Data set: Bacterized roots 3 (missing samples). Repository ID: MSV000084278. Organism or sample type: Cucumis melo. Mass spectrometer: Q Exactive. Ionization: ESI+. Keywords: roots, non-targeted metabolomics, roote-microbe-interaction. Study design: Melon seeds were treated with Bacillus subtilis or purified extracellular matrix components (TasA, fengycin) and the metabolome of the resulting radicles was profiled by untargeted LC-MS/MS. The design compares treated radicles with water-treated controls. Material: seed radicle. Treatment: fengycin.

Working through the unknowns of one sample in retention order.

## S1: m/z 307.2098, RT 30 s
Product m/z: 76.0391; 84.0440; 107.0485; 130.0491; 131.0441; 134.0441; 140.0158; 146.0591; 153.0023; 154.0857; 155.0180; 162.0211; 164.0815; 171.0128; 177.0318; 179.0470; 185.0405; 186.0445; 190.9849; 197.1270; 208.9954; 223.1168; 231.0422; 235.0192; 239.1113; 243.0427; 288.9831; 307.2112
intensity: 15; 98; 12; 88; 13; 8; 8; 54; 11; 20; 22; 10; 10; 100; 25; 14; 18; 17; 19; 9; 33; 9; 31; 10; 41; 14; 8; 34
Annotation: Small ions: 154.0857 C8H12NO2+, 107.0485 C7H7O+, 84.0440 C4H6NO+, 76.0391 C2H6NO2+. Often a marker: 84.0440 (glutamate or glutamine fragment); isomers are possible. Formula: undetermined. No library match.

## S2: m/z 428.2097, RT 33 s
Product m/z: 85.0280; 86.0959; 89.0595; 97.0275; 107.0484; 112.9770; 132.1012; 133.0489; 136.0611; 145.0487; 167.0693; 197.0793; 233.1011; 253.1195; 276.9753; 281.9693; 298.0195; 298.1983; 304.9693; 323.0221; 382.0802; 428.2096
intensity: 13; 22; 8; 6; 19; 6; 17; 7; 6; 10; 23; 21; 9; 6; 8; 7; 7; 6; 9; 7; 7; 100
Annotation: Small ions: 167.0693 C9H11O3+, 145.0487 C6H9O4+, 136.0611 C5H6N5+, 133.0489 C5H9O4+, 132.1012 C6H14NO2+, 107.0484 C7H7O+, 97.0275 C5H5O2+, 89.0595 C4H9O2+, 86.0959 C5H12N+, 85.0280 C4H5O2+. Often a marker: 136.0611 (protonated adenine), 89.0595 (polyethylene glycol unit), 86.0959 (leucine or isoleucine immonium); isomers are possible. Ranked ion formulas (unconfirmed): C17H34NO11+ (67% of fragment height). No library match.

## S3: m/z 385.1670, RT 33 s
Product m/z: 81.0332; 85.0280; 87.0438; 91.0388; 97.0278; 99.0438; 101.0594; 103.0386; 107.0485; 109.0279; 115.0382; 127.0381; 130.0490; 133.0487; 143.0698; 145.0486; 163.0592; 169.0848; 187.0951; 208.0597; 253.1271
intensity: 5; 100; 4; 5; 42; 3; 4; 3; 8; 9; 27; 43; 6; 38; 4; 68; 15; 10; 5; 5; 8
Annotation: C15H29O11+; most likely C15H28O11 as [M+H]+. No structure assigned.
Peak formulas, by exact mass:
m/z 253.1271 C10H21O7+
m/z 187.0951 C9H15O4+
m/z 169.0848 C9H13O3+
m/z 163.0592 C6H11O5+
m/z 145.0486 C6H9O4+
m/z 143.0698 C7H11O3+
m/z 133.0487 C5H9O4+
m/z 127.0381 C6H7O3+
m/z 115.0382 C5H7O3+
m/z 109.0279 C6H5O2+
m/z 107.0485 C7H7O+
m/z 101.0594 C5H9O2+
m/z 97.0278 C5H5O2+
m/z 91.0388 C3H7O3+
m/z 87.0438 C4H7O2+
m/z 85.0280 C4H5O2+
m/z 81.0332 C5H5O+

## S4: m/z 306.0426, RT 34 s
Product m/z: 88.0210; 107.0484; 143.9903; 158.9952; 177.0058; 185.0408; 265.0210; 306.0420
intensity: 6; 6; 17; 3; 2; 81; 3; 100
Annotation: Likely CN(C)C(=S)SC1OC(CO)C(O)C(O)C1O (C9H17NO5S2, [M+Na]+).
Ranked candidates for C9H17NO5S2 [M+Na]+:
CN(C)C(=S)SC1OC(CO)C(O)C(O)C1O, p=74%
not listed, p=26%
Peak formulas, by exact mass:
m/z 306.0420 C9H17NNaO5S2+ (precursor)
m/z 143.9903 C3H7NNaS2+
m/z 107.0484 C7H7O+
m/z 88.0210 C3H6NS+

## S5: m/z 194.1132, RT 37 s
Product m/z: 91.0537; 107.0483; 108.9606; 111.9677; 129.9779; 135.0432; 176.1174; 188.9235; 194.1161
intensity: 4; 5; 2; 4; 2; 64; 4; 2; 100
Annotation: Formula: undetermined. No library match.

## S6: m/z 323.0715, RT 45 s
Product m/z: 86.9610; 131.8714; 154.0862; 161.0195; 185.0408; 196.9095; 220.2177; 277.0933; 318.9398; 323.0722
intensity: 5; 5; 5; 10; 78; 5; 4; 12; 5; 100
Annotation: Best ion formula, uncertain: C13H16NaO8+.
Ranked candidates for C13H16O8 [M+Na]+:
1-(4-Hydroxybenzoyl)glucose, O=C(OC1OC(CO)C(O)C(O)C1O)c1ccc(O)cc1, p=17%
Benzoic acid + 1O, O-Hex, O=C(O)c1ccccc1OC1OC(CO)C(O)C(O)C1O, p=6%
glucosyl salicylate, O=C(OC1OC(CO)C(O)C(O)C1O)c1ccccc1O, p=4%
O=C(O)c1cccc(OC2OC(CO)C(O)C(O)C2O)c1, p=3%
not listed, p=70%
Peak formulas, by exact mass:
m/z 323.0722 C13H16NaO8+ (precursor)
m/z 185.0408 C6H10NaO5+
m/z 161.0195 C7H6NaO3+

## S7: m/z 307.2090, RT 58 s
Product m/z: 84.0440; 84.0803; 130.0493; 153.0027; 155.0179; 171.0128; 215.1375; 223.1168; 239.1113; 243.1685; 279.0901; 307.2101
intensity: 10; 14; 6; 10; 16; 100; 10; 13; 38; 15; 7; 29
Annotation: Small ions: 84.0803 C5H10N+, 84.0440 C4H6NO+. Formula: undetermined. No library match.

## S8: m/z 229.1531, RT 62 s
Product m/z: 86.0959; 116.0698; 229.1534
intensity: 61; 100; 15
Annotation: [M+H]+ of C11H20N2O3; a weak lead is H-Ile-Pro-OH, CCC(C)C(N)C(=O)N1CCCC1C(=O)O or something close to it. Class: Carboxylic acids and derivatives.
Ranked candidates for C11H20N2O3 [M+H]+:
H-Ile-Pro-OH, CCC(C)C(N)C(=O)N1CCCC1C(=O)O, p=37%
Leucylproline, CC(C)CC(N)C(=O)N1CCCC1C(=O)O, p=16%
not listed, p=47%
Peak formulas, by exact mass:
m/z 229.1534 C11H21N2O3+ (precursor)
m/z 116.0698 C5H10NO2+
m/z 86.0959 C5H12N+
